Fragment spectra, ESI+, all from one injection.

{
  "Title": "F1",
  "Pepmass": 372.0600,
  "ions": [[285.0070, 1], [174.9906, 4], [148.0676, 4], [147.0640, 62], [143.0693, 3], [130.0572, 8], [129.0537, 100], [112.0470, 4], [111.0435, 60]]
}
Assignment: By mass alone: 129.0537 C6H9O3+, 111.0435 C6H7O2+. Candidate ion formulas, none certain: C15H15N3NaO5S+ 0.13. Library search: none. It comes off at 9.1 min.

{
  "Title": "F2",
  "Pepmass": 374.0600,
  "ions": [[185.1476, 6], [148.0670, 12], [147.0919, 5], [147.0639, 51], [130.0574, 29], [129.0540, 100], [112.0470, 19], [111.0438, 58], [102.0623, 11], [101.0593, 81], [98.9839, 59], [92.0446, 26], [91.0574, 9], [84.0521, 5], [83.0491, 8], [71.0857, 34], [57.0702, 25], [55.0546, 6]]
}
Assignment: By mass alone: 129.0540 C6H9O3+, 111.0438 C6H7O2+, 101.0593 C5H9O2+, 83.0491 C5H7O+, 71.0857 C5H11+. No formula scored well. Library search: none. It comes off at 9.1 min.

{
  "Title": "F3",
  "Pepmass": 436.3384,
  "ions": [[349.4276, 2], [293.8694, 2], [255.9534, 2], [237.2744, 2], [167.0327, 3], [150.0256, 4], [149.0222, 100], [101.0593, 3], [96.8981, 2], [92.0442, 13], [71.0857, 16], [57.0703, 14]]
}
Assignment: C26H46NO4+; most likely C26H42O4 as [M+NH4]+. No structure assigned. Likely class: Benzene and substituted derivatives. (p = 0.90). It comes off at 9.1 min.
Chance of each structure for C26H42O4 [M+NH4]+: Dinonyl phthalate, CCCCCCCCCOC(=O)c1ccccc1C(=O)OCCCCCCCCC (11%); Octyl decyl phthalate, CCCCCCCCCCOC(=O)c1ccccc1C(=O)OCCCCCCCC (5%); 1-O-heptyl 2-O-undecyl benzene-1,2-dicarboxylate, CCCCCCCCCCCOC(=O)c1ccccc1C(=O)OCCCCCCC (4%); bis(2-ethylheptyl) benzene-1,2-dicarboxylate, CCCCCC(CC)COC(=O)c1ccccc1C(=O)OCC(CC)CCCCC (3%); something else (77%)
Peaks: 57.0703 = C4H9+; 71.0857 = C5H11+; 149.0222 = C8H5O3+

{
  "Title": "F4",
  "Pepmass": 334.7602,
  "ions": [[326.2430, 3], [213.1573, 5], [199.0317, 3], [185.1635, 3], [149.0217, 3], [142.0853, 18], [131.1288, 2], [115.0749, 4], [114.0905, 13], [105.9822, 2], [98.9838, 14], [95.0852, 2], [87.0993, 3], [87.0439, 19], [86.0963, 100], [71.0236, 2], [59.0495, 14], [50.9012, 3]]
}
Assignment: By mass alone: 114.0905 C6H12NO+, 87.0439 C4H7O2+, 86.0963 C5H12N+, 59.0495 C3H7O+. Possible markers: 86.0963 (leucine or isoleucine immonium). No formula scored well. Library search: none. It comes off at 9.2 min.

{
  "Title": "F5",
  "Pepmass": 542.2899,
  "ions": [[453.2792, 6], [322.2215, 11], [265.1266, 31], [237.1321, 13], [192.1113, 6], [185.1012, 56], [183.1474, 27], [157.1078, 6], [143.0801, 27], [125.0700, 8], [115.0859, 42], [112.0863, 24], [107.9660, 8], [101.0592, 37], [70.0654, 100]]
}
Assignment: By mass alone: 143.0801 C6H11N2O2+, 125.0700 C6H9N2O+, 115.0859 C5H11N2O+, 112.0863 C5H10N3+, 101.0592 C5H9O2+, 70.0654 C4H8N+. Possible markers: 70.0654 (proline immonium). No formula scored well. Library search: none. It comes off at 9.2 min.

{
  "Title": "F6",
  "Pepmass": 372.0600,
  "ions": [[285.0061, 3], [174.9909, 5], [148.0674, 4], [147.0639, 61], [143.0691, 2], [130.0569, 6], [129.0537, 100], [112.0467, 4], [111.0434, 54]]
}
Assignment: By mass alone: 129.0537 C6H9O3+, 111.0434 C6H7O2+. No formula scored well. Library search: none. It comes off at 9.2 min.

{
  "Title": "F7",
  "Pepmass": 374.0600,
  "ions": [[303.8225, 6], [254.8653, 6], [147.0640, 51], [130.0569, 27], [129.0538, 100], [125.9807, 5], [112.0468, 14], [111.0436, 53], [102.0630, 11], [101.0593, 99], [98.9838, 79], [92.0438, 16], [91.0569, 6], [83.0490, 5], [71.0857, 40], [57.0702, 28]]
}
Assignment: Candidate ion formulas, none certain: C14H17NO9P+ 0.52. Top candidate: [M+H]+ of C14H16NO9P. Under C14H17NO9P+: fragment formulas: 147.0640 C6H11O4+, 129.0538 C6H9O3+, 125.9807 C4NO4+, 111.0436 C6H7O2+, 101.0593 C5H9O2+, 98.9838 H4O4P+, 83.0490 C5H7O+, 71.0857 C5H11+, 57.0702 C4H9+. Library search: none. It comes off at 9.2 min.

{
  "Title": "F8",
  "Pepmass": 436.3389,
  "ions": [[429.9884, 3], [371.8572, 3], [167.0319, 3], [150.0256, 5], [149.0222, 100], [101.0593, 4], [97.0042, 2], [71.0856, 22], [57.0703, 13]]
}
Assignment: C26H46NO4+; most likely C26H42O4 as [M+NH4]+. No structure assigned. Likely class: Benzene and substituted derivatives. (p = 0.91). It comes off at 9.3 min.
Chance of each structure for C26H42O4 [M+NH4]+: Dinonyl phthalate, CCCCCCCCCOC(=O)c1ccccc1C(=O)OCCCCCCCCC (11%); Octyl decyl phthalate, CCCCCCCCCCOC(=O)c1ccccc1C(=O)OCCCCCCCC (5%); 1-O-heptyl 2-O-undecyl benzene-1,2-dicarboxylate, CCCCCCCCCCCOC(=O)c1ccccc1C(=O)OCCCCCCC (4%); bis(2-ethylheptyl) benzene-1,2-dicarboxylate, CCCCCC(CC)COC(=O)c1ccccc1C(=O)OCC(CC)CCCCC (3%); something else (77%)
Peaks: 57.0703 = C4H9+; 71.0856 = C5H11+; 149.0222 = C8H5O3+

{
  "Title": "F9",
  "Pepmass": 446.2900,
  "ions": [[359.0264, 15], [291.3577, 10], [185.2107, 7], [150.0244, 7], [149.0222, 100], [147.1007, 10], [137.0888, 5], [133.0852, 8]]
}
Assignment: By mass alone: 147.1007 C7H15O3+, 133.0852 C6H13O3+. Candidate ion formulas, none certain: C23H44NO5S+ 0.18. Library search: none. It comes off at 9.3 min.

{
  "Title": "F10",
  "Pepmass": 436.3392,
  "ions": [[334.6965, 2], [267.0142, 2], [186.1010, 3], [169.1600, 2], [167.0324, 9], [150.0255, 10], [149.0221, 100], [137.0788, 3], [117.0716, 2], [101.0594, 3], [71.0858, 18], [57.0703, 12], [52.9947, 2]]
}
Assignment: C26H46NO4+; most likely C26H42O4 as [M+NH4]+. No structure assigned. (p = 0.91). It comes off at 9.4 min.
Chance of each structure for C26H42O4 [M+NH4]+: Dinonyl phthalate, CCCCCCCCCOC(=O)c1ccccc1C(=O)OCCCCCCCCC (11%); Octyl decyl phthalate, CCCCCCCCCCOC(=O)c1ccccc1C(=O)OCCCCCCCC (5%); 1-O-heptyl 2-O-undecyl benzene-1,2-dicarboxylate, CCCCCCCCCCCOC(=O)c1ccccc1C(=O)OCCCCCCC (4%); bis(2-ethylheptyl) benzene-1,2-dicarboxylate, CCCCCC(CC)COC(=O)c1ccccc1C(=O)OCC(CC)CCCCC (3%); something else (77%)
Peaks: 57.0703 = C4H9+; 71.0858 = C5H11+; 149.0221 = C8H5O3+; 167.0324 = C8H7O4+

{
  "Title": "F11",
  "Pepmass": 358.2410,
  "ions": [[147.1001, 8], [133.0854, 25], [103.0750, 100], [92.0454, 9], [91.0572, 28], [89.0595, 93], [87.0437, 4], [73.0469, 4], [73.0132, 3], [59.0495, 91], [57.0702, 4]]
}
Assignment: Tentatively COCCOCCOCCOCCOCCOCCOCCO or a related isomer (C15H32O8, [M+NH4]+). Likely class: Organooxygen compounds. (p = 0.52). It comes off at 9.4 min.
Chance of each structure for C15H32O8 [M+NH4]+: COCCOCCOCCOCCOCCOCCOCCO (45%); something else (55%)
Peaks: 59.0495 = C3H7O+; 89.0595 = C4H9O2+; 103.0750 = C5H11O2+; 133.0854 = C6H13O3+; 147.1001 = C7H15O3+

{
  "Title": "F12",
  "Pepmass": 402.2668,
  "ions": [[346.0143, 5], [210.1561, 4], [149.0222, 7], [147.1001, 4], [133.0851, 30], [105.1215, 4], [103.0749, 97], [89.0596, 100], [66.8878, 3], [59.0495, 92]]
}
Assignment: Tentatively COCCOCCOCCOCCOCCOCCOCCOCCO or a related isomer (C17H36O9, [M+NH4]+). Likely class: Organooxygen compounds. (p = 0.52). It comes off at 9.5 min.
Chance of each structure for C17H36O9 [M+NH4]+: COCCOCCOCCOCCOCCOCCOCCOCCO (40%); something else (60%)
Peaks: 59.0495 = C3H7O+; 89.0596 = C4H9O2+; 103.0749 = C5H11O2+; 133.0851 = C6H13O3+; 147.1001 = C7H15O3+; 149.0222 = C8H5O3+

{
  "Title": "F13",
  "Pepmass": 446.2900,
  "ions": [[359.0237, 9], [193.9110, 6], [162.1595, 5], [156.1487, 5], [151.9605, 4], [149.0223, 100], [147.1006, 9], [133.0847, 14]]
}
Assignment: By mass alone: 156.1487 C8H18N3+, 147.1006 C7H15O3+. No formula scored well. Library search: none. It comes off at 9.5 min.

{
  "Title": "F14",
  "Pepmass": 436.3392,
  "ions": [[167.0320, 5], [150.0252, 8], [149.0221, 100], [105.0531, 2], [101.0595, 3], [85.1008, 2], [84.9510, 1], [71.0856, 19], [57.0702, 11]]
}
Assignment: C26H46NO4+; most likely C26H42O4 as [M+NH4]+. No structure assigned. Likely class: Benzene and substituted derivatives. (p = 0.91). It comes off at 9.6 min.
Chance of each structure for C26H42O4 [M+NH4]+: Dinonyl phthalate, CCCCCCCCCOC(=O)c1ccccc1C(=O)OCCCCCCCCC (11%); Octyl decyl phthalate, CCCCCCCCCCOC(=O)c1ccccc1C(=O)OCCCCCCCC (5%); 1-O-heptyl 2-O-undecyl benzene-1,2-dicarboxylate, CCCCCCCCCCCOC(=O)c1ccccc1C(=O)OCCCCCCC (4%); bis(2-ethylheptyl) benzene-1,2-dicarboxylate, CCCCCC(CC)COC(=O)c1ccccc1C(=O)OCC(CC)CCCCC (3%); something else (77%)
Peaks: 57.0702 = C4H9+; 71.0856 = C5H11+; 149.0221 = C8H5O3+; 167.0320 = C8H7O4+

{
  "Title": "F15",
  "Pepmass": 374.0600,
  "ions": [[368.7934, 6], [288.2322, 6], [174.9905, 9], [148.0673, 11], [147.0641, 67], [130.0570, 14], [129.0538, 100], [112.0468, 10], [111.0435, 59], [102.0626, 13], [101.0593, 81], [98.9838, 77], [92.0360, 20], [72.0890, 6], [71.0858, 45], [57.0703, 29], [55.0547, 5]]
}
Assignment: By mass alone: 129.0538 C6H9O3+, 111.0435 C6H7O2+, 101.0593 C5H9O2+, 71.0858 C5H11+. No formula scored well. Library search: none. It comes off at 9.6 min.

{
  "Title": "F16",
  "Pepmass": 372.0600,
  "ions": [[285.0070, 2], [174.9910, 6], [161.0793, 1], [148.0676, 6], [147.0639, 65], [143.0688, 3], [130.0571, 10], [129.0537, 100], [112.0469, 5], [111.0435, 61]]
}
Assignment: By mass alone: 129.0537 C6H9O3+, 111.0435 C6H7O2+. No formula scored well. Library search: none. It comes off at 9.6 min.

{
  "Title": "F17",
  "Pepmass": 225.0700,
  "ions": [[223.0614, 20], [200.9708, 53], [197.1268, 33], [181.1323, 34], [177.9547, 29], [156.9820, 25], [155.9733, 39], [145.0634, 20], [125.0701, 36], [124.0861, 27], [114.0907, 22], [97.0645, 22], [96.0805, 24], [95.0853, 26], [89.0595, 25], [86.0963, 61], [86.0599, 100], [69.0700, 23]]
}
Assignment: By mass alone: 125.0701 C6H9N2O+, 97.0645 C6H9O+, 96.0805 C6H10N+, 95.0853 C7H11+, 86.0599 C4H8NO+, 69.0700 C5H9+. No formula scored well. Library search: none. It comes off at 9.7 min.

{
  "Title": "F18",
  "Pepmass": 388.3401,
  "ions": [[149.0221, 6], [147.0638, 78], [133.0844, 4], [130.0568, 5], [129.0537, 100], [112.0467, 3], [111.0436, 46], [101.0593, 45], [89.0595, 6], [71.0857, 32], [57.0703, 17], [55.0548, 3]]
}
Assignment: Likely Di(2-ethylhexyl) adipate, CCCCC(CC)COC(=O)CCCCC(=O)OCC(CC)CCCC (C22H42O4, [M+NH4]+). (p = 0.78). It comes off at 9.8 min.
Chance of each structure for C22H42O4 [M+NH4]+: Di(2-ethylhexyl) adipate, CCCCC(CC)COC(=O)CCCCC(=O)OCC(CC)CCCC (78%); something else (22%)
Peaks: 57.0703 = C4H9+ from *CCCC; 71.0857 = C5H11+; 101.0593 = C5H9O2+; 111.0436 = C6H7O2+; 129.0537 = C6H9O3+; 147.0638 = C6H11O4+

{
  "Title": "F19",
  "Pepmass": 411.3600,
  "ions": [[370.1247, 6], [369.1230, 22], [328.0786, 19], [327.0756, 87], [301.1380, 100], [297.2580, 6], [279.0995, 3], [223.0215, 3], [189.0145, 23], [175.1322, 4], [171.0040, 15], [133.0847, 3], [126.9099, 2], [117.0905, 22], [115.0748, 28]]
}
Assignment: By mass alone: 117.0905 C6H13O2+, 115.0748 C6H11O2+. No formula scored well. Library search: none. It comes off at 9.8 min.

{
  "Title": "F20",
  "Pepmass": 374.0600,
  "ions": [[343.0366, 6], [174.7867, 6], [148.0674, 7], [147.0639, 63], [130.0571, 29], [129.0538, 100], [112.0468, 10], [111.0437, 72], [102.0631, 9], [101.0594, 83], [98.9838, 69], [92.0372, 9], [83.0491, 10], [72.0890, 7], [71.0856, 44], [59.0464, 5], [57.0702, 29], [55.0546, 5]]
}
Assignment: Candidate ion formulas, none certain: C14H17NO9P+ 0.52. Top candidate: [M+H]+ of C14H16NO9P. Under C14H17NO9P+: assigned ions: 147.0639 C6H11O4+, 129.0538 C6H9O3+, 111.0437 C6H7O2+, 101.0594 C5H9O2+, 98.9838 H4O4P+, 83.0491 C5H7O+, 71.0856 C5H11+, 57.0702 C4H9+, 55.0546 C4H7+. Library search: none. It comes off at 9.8 min.

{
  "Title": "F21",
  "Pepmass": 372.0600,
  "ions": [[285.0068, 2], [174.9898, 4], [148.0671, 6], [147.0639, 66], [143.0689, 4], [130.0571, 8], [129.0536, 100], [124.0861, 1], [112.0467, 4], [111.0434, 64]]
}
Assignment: By mass alone: 129.0536 C6H9O3+, 111.0434 C6H7O2+. No formula scored well. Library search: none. It comes off at 9.8 min.

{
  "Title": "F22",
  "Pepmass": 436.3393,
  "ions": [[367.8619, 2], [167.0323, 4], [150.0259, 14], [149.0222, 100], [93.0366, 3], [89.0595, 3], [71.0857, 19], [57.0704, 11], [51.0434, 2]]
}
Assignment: C26H46NO4+; most likely C26H42O4 as [M+NH4]+. No structure assigned. (p = 0.91). It comes off at 9.9 min.
Chance of each structure for C26H42O4 [M+NH4]+: Dinonyl phthalate, CCCCCCCCCOC(=O)c1ccccc1C(=O)OCCCCCCCCC (11%); Octyl decyl phthalate, CCCCCCCCCCOC(=O)c1ccccc1C(=O)OCCCCCCCC (5%); 1-O-heptyl 2-O-undecyl benzene-1,2-dicarboxylate, CCCCCCCCCCCOC(=O)c1ccccc1C(=O)OCCCCCCC (4%); bis(2-ethylheptyl) benzene-1,2-dicarboxylate, CCCCCC(CC)COC(=O)c1ccccc1C(=O)OCC(CC)CCCCC (3%); something else (77%)
Peaks: 57.0704 = C4H9+; 71.0857 = C5H11+; 149.0222 = C8H5O3+; 167.0323 = C8H7O4+

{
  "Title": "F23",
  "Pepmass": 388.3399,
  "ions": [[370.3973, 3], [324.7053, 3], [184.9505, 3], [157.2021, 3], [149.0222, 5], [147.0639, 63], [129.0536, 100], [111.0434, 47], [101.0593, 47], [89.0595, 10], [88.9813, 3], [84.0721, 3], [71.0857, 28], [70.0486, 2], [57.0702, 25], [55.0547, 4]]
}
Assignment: Likely Di(2-ethylhexyl) adipate, CCCCC(CC)COC(=O)CCCCC(=O)OCC(CC)CCCC (C22H42O4, [M+NH4]+). Likely class: Fatty Acyls. (p = 0.77). It comes off at 10.0 min.
Chance of each structure for C22H42O4 [M+NH4]+: Di(2-ethylhexyl) adipate, CCCCC(CC)COC(=O)CCCCC(=O)OCC(CC)CCCC (77%); something else (23%)
Peaks: 55.0547 = C4H7+; 57.0702 = C4H9+ from *CCCC; 71.0857 = C5H11+; 101.0593 = C5H9O2+; 111.0434 = C6H7O2+; 129.0536 = C6H9O3+; 147.0639 = C6H11O4+

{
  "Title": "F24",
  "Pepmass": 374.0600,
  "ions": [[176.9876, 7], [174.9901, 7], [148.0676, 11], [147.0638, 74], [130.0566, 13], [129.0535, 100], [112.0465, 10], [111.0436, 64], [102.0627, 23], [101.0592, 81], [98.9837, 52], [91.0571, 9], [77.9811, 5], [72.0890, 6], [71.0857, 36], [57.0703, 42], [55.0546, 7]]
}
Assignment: By mass alone: 111.0436 C6H7O2+, 101.0592 C5H9O2+, 71.0857 C5H11+. Candidate ion formulas, none certain: C14H17NO9P+ 0.45. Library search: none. It comes off at 10.0 min.

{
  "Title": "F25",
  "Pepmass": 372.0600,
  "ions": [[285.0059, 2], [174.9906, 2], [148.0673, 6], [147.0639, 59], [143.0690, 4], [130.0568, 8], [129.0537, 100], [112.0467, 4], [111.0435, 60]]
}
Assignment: By mass alone: 129.0537 C6H9O3+, 111.0435 C6H7O2+. No formula scored well. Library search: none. It comes off at 10.0 min.

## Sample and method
Organism: Theonella swinhoei
MS platform: Q Exactive
Strain: yellow chemotype
Study: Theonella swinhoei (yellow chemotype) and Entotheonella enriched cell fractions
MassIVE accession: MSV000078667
